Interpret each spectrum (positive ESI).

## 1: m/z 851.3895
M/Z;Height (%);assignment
92.0450;3;
119.0844;10;C9H11+
303.1173;4;
437.1887;100;
438.1924;36;
439.1936;4;
Assignment: Best ion formula, uncertain: C48H60NaO12+. tR 898 s.

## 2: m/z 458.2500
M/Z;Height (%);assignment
129.0536;10;C6H9O3+
133.0637;6;C9H9O+
135.0793;100;C9H11O+
147.0637;8;C6H11O4+
281.1360;10;C15H21O5+
415.2085;7;C24H31O6+ (C2H5N lost)
Assignment: Best ion formula, uncertain: C26H36NO6+. tR 907 s.

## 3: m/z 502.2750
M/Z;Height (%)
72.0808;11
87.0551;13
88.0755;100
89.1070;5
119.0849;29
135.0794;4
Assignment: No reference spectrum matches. No formula scored well. Low-mass fragments fit 119.0849 C9H11+, 88.0755 C4H10NO+, 87.0551 C3H7N2O+, 72.0808 C4H10N+. tR 897 s.

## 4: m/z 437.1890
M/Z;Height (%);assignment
57.0702;2;C4H9+
62.0802;1;
71.0855;5;C5H11+
87.0437;3;C4H7O2+
119.0847;7;C9H11+
142.9849;1;
187.1456;1;
198.9888;2;
205.0783;1;
207.7955;1;
303.1167;5;
304.1191;1;
402.4576;1;
437.1895;100;precursor
Assignment: Best ion formula, uncertain: C24H30NaO6+. A better scan would help confirm this. tR 895 s.

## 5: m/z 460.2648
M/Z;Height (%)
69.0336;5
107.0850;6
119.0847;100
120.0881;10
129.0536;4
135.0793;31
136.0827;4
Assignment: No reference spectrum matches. No formula scored well. Low-mass fragments fit 119.0847 C9H11+, 107.0850 C8H11+, 69.0336 C4H5O+. tR 909 s.

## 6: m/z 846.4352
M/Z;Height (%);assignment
119.0848;100;C9H11+
120.0881;14;
129.0537;5;C6H9O3+
135.0793;34;C9H11O+
Assignment: Best ion formula, uncertain: C48H64NO12+. This ion alone may not settle the call. tR 895 s.

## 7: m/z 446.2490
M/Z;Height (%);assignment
57.0703;3;
69.0337;7;C4H5O+
71.0857;4;C5H11+
82.9892;5;
107.0851;7;C8H11+
111.0431;4;
119.0848;100;C9H11+
120.0881;12;
129.0534;4;
135.0794;39;C9H11O+
136.0825;6;
147.0636;3;
Assignment: Ion C25H36NO6+, likely [M+NH4]+ of C25H32O6; structure open. tR 906 s.
Structure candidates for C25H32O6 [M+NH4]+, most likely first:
  Cc1ccc(C2OC(C(O)CO)C3OC(c4ccc(C)c(C)c4)OC(C)C3O2)cc1C 0.13
  Cc1ccc(C2OC3COC(c4ccc(C(C)C)cc4)OC3C(C(O)CO)O2)cc1C 0.09
  Cc1ccc(C2OCC3OC(c4ccc(C(C)C)cc4)OC(C(O)CO)C3O2)cc1C 0.05
  not listed 0.73

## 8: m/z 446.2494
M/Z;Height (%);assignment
57.0701;11;C4H9+
69.0335;8;C4H5O+
71.0857;14;C5H11+
82.9892;22;
85.1011;8;C6H13+
107.0849;9;C8H11+
119.0847;100;C9H11+
120.0877;11;
135.0791;42;C9H11O+
Assignment: Ion C25H36NO6+, likely [M+NH4]+ of C25H32O6; structure open. A better scan would help confirm this. tR 910 s.
Structure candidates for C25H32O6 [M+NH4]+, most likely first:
  Cc1ccc(C2OC(C(O)CO)C3OC(c4ccc(C)c(C)c4)OC(C)C3O2)cc1C 0.12
  Cc1ccc(C2OC3COC(c4ccc(C(C)C)cc4)OC3C(C(O)CO)O2)cc1C 0.08
  Cc1ccc(C2OCC3OC(c4ccc(C(C)C)cc4)OC(C(O)CO)C3O2)cc1C 0.05
  not listed 0.75

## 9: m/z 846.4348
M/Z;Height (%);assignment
69.0337;6;C4H5O+
107.0850;4;C8H11+
119.0848;100;C9H11+
120.0881;11;
129.0538;5;C6H9O3+
135.0793;37;C9H11O+
136.0826;4;
147.0638;3;
Assignment: Best ion formula, uncertain: C48H64NO12+. This ion alone may not settle the call. tR 904 s.

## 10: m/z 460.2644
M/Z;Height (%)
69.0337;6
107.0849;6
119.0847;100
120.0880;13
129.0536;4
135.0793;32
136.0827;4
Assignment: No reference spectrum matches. No formula scored well. Low-mass fragments fit 119.0847 C9H11+, 107.0849 C8H11+, 69.0337 C4H5O+. tR 901 s.

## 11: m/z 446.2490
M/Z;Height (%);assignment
69.0337;7;C4H5O+
82.9890;3;
107.0848;7;C8H11+
111.0434;3;
119.0847;100;C9H11+
120.0881;12;
129.0538;4;
135.0793;38;C9H11O+
136.0826;6;
Assignment: Ion C25H36NO6+, likely [M+NH4]+ of C25H32O6; structure open. tR 899 s.
Structure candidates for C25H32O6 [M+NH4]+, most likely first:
  Cc1ccc(C2OC(C(O)CO)C3OC(c4ccc(C)c(C)c4)OC(C)C3O2)cc1C 0.13
  Cc1ccc(C2OC3COC(c4ccc(C(C)C)cc4)OC3C(C(O)CO)O2)cc1C 0.09
  Cc1ccc(C2OCC3OC(c4ccc(C(C)C)cc4)OC(C(O)CO)C3O2)cc1C 0.05
  not listed 0.73

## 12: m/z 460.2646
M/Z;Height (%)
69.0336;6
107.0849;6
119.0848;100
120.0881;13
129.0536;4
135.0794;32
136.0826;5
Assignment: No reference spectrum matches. No formula scored well. Low-mass fragments fit 135.0794 C9H11O+, 119.0848 C9H11+, 107.0849 C8H11+, 69.0336 C4H5O+. tR 906 s.

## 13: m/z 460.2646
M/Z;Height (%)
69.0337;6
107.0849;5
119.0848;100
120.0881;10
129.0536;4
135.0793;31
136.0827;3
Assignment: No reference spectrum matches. No formula scored well. Low-mass fragments fit 135.0793 C9H11O+, 119.0848 C9H11+, 69.0337 C4H5O+. tR 907 s.

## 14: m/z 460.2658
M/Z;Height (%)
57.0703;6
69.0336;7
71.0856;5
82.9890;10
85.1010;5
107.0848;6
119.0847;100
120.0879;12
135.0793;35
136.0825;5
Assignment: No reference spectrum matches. No formula scored well. Low-mass fragments fit 119.0847 C9H11+, 107.0848 C8H11+, 85.1010 C6H13+, 69.0336 C4H5O+. tR 913 s.

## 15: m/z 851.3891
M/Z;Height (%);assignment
119.0847;13;C9H11+
120.0881;4;
437.1897;100;C24H30NaO6+
438.1925;30;
Assignment: Best ion formula, uncertain: C48H60NaO12+. A better scan would help confirm this. tR 905 s.

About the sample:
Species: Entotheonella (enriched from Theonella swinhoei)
Instrument: Q Exactive
Study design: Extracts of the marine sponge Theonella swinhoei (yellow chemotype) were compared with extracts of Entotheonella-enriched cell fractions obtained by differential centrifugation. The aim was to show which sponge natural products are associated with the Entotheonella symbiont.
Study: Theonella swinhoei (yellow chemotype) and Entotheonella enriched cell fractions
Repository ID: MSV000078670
